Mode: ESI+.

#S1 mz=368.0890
above 30% of base peak | 214.0029 / 321.0169 / 336.0407 / 351.0639 [C17H16ClO6+ (loss of NH3)]
5-30% | 107.0492 [C7H7O+] / 108.0542 / 138.0684 [C5H13ClNO+] / 165.0189 [C8H5O4+] / 170.9857 [C7H4ClO3+] / 249.0039 / 258.0850 / 265.0261 [C13H10ClO4+] / 273.0260 / 274.0351 / 277.9932 / 291.0429 [C15H12ClO4+ (loss of C2H7NO2)] / 293.0182 [C14H10ClO5+ (loss of C3H9NO)] / 308.0410 / 320.0418 / 325.0862 [C16H18ClO5+ (loss of HNCO)] / 352.0719 / 368.0858 [C17H19ClNO6+ precursor]
Annotation: Ion formula probably C17H19ClNO6+. Eluted at 2.6 min.

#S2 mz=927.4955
above 30% of base peak | 435.3256 [C30H43O2+] / 453.3372 / 585.3803
5-30% | 73.0276 [C3H5O2+] / 85.0282 [C4H5O2+] / 107.0863 [C8H11+] / 115.0399 [C5H7O3+] / 133.0517 / 145.0507 [C6H9O4+] / 161.1318 [C12H17+] / 173.1352 / 185.1333 [C14H17+] / 239.1836 / 259.0802 [C11H15O7+] / 295.1042 [C11H19O9+] / 313.2173 [C21H29O2+] / 436.3320 / 454.3398 / 471.3482 [C30H47O4+] / 579.3729 / 586.3834 / 597.3838
Annotation: C47H75O18+; most likely C47H74O18 as [M+H]+. No structure assigned. Eluted at 2.5 min.

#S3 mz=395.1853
above 30% of base peak | 93.0684 [C7H9+] / 105.0371 / 107.0856 [C8H11+] / 135.1178 [C10H15+] / 183.0267 [C8H7O5+] / 259.1002 / 261.0758 [C14H13O5+] / 301.1083 [C17H17O5+ (loss of C7H10)] / 377.1739 [C24H25O4+ (loss of H2O)] / 395.1852 [C24H27O5+ precursor]
5-30% | 91.0552 [C7H7+] / 119.0589 / 119.0860 [C9H11+] / 181.0499 [C9H9O4+] / 223.0547 / 231.1399 [C15H19O2+] / 241.0862 [C15H13O3+] / 257.0791 [C15H13O4+] / 302.1118 / 309.1161 / 335.1296 [C21H19O4+ (loss of C3H8O)] / 378.1785
Annotation: C24H27O5+; most likely C24H26O5 as [M+H]+. No structure assigned. Eluted at 3.3 min.

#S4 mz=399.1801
above 30% of base peak | 105.0331 [C7H5O+] / 135.1171 [C10H15+] / 381.1711 [C23H25O5+ (loss of H2O)]
5-30% | 93.0705 [C7H9+] / 107.0872 [C8H11+] / 121.0565 / 147.0235 / 147.0431 [C9H7O2+] / 153.1632 [C11H21+] / 161.0603 [C10H9O2+] / 163.1196 / 175.0934 / 189.0540 [C11H9O3+] / 201.0963 / 242.1390 / 247.0513 / 248.0602 / 259.1355 [C16H19O3+] / 275.1585 / 284.1117 / 363.1582 [C23H23O4+ (loss of 2 H2O)] / 382.1671
Annotation: Ion formula probably C23H27O6+. Eluted at 3.2 min.

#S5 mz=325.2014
above 30% of base peak | 143.0854 [C11H11+] / 159.1178 [C12H15+] / 185.1320 / 211.1490 [C16H19+]
5-30% | 79.0541 [C6H7+] / 91.0553 [C7H7+] / 93.0708 [C7H9+] / 105.0686 [C8H9+] / 128.0618 / 129.0705 [C10H9+] / 131.0843 [C10H11+] / 141.0706 [C11H9+] / 144.0927 / 145.1006 [C11H13+] / 157.0998 [C12H13+] / 159.0076 / 169.1040 / 229.1637 / 246.9366 / 253.1636 / 271.1668 [C18H23O2+ (loss of 3 H2O)] / 289.1796 [C18H25O3+ (loss of 2 H2O)]
Annotation: C18H29O5+; most likely C18H28O5 as [M+H]+. No structure assigned. Eluted at 2.6 min.
Ranked candidates for C18H28O5 [M+H]+: CC1C=CC2=CCCC(O)C2C1CCC(O)CC(O)CC(=O)O (40%) | CC1C=CC2=CC(O)CCC2C1CCC(O)CC(O)CC(=O)O (14%) | none of these (46%)

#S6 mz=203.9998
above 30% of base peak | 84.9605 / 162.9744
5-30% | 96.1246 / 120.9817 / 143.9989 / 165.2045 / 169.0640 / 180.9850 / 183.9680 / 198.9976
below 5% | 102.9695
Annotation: Likely inorganic or metal-containing ion. Eluted at 7.9 min.

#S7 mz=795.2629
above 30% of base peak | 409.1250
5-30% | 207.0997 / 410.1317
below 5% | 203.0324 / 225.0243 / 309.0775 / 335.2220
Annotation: Ion formula probably C42H44NaO14+. Eluted at 3.2 min.

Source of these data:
Instrument: Maxis II HD Bruker q-TOF
Run type: standard
Material: 3-methyl-1-(2,4,6-trihydroxyphenyl)butan-1-one
Project: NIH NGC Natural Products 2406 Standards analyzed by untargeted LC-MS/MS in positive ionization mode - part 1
